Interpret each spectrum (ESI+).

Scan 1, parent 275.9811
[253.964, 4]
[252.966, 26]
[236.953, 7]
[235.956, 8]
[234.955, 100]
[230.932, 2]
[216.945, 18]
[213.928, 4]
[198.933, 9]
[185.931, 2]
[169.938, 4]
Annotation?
Likely inorganic or metal-containing ion. Estimated probability 0.80. It comes off at 70 s.

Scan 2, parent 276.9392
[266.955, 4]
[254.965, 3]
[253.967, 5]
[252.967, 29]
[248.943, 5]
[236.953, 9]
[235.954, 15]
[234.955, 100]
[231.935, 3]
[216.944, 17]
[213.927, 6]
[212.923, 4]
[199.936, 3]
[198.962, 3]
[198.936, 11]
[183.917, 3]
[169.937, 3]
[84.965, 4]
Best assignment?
Likely inorganic or metal-containing ion. Estimated probability 0.80. It comes off at 88 s.

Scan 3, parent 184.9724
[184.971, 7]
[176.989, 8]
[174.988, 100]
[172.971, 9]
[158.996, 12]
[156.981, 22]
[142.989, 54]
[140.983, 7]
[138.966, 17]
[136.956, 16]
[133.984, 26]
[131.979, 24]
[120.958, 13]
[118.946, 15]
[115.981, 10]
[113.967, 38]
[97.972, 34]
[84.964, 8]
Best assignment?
Likely inorganic or metal-containing ion. Estimated probability 0.80. It comes off at 78 s.

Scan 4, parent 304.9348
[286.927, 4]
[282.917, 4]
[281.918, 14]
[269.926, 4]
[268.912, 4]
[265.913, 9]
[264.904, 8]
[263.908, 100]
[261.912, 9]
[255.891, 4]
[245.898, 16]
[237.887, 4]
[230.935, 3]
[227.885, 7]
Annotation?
Likely inorganic or metal-containing ion. Estimated probability 0.80. It comes off at 72 s.

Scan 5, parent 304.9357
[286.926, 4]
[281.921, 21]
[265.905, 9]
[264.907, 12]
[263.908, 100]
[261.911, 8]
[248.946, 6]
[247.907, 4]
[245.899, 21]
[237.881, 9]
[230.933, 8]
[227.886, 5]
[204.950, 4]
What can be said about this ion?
Likely inorganic or metal-containing ion. Estimated probability 0.80. It comes off at 105 s.

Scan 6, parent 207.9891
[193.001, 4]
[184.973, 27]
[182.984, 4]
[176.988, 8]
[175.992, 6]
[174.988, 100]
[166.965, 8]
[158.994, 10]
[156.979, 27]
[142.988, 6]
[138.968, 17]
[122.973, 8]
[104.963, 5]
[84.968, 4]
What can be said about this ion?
Likely inorganic or metal-containing ion. Estimated probability 0.80. It comes off at 90 s.

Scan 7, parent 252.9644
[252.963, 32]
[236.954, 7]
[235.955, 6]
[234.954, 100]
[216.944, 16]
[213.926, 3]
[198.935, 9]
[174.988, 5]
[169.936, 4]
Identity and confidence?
Likely inorganic or metal-containing ion. Estimated probability 0.80. It comes off at 98 s.

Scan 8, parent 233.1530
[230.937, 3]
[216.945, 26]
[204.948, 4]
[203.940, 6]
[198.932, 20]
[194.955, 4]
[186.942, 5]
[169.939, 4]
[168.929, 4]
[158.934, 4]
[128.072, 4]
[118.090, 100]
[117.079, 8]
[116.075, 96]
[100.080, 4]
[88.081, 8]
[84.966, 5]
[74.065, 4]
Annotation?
Tentative composition C10H21N2O4+. This scan alone may not settle the call. Much of the strong signal is not assigned to this ion. It comes off at 63 s.

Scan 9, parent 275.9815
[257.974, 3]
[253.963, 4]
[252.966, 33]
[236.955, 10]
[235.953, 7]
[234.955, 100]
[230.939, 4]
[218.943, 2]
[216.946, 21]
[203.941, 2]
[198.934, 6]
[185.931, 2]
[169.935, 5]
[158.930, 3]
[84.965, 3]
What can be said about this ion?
Likely inorganic or metal-containing ion. Estimated probability 0.80. It comes off at 106 s.

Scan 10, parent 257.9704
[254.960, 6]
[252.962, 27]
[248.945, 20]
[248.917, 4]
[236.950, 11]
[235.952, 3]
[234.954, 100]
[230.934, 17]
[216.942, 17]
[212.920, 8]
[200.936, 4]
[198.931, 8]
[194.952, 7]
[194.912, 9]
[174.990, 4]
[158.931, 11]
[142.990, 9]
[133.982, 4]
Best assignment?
Likely inorganic or metal-containing ion. Estimated probability 0.80. It comes off at 103 s.

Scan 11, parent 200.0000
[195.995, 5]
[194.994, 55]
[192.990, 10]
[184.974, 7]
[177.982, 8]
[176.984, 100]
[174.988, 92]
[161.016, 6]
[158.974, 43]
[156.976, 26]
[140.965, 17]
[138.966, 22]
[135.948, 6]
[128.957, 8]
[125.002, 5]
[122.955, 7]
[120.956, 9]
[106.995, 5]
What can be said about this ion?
Likely inorganic or metal-containing ion. Estimated probability 0.80. It comes off at 105 s.

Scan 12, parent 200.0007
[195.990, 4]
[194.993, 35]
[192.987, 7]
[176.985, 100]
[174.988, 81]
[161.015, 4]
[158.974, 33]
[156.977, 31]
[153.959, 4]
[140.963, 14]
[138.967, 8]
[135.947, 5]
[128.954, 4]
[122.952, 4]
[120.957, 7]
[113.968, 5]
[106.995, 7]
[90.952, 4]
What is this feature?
Likely inorganic or metal-containing ion. Estimated probability 0.80. It comes off at 72 s.

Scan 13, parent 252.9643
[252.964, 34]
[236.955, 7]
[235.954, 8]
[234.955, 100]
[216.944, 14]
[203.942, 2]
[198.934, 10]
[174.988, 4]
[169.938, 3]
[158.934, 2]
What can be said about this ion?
Likely inorganic or metal-containing ion. Estimated probability 0.80. It comes off at 69 s.

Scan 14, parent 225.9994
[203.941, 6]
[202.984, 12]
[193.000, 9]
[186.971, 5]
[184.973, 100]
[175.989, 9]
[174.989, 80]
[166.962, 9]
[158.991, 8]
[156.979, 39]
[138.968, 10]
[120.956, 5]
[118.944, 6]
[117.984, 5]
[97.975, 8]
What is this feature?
Likely inorganic or metal-containing ion. Estimated probability 0.80. It comes off at 73 s.

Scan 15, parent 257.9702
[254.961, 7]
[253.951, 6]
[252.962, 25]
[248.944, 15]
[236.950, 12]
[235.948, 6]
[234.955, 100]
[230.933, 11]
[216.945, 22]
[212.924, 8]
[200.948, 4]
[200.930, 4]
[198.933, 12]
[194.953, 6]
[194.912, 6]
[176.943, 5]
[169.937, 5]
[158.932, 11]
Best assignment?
Likely inorganic or metal-containing ion. Estimated probability 0.80. It comes off at 70 s.

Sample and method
Acquired on: impact
Method: LC-MS C18 positive ESI, maXis Impact
Run type: blank
